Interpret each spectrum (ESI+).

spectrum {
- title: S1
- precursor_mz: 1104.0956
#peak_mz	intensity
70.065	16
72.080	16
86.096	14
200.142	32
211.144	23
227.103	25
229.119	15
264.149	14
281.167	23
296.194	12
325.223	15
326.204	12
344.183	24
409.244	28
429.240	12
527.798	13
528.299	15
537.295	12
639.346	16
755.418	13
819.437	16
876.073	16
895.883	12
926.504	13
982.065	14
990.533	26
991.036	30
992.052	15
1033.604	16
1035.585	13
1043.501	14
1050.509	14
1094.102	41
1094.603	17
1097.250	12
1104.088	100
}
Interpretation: Fragments with one fitting formula: 86.096 C5H12N+, 72.080 C4H10N+, 70.065 C4H8N+. Commonly read as 86.096 (leucine or isoleucine immonium), 70.065 (proline immonium), though other structures fit. Eluted at 11.2 min.

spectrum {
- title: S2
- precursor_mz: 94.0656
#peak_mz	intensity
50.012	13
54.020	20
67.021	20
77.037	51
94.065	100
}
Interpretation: Composition C6H8N+; not identified further. This scan alone may not settle the call. Eluted at 11.3 min.

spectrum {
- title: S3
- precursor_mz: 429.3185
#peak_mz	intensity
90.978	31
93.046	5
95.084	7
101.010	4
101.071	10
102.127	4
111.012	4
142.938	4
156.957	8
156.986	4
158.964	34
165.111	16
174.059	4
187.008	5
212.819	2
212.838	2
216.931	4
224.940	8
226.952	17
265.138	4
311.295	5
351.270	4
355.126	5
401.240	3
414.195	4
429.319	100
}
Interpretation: Fragments with one fitting formula: 102.127 C6H16N+, 101.071 C4H9N2O+. Eluted at 18.0 min.

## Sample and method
Source: Pseudomonas aeruginosa
Acquired on: timsTOF Pro
Medium: LB medium
Method: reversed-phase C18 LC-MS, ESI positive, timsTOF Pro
Material: bacterial cell pellet
Extract: methanol
Strain: isolate F1959
Time: grown to OD600 about 2
Data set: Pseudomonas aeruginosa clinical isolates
Tags: Pseudomonas aeruginosa
Repository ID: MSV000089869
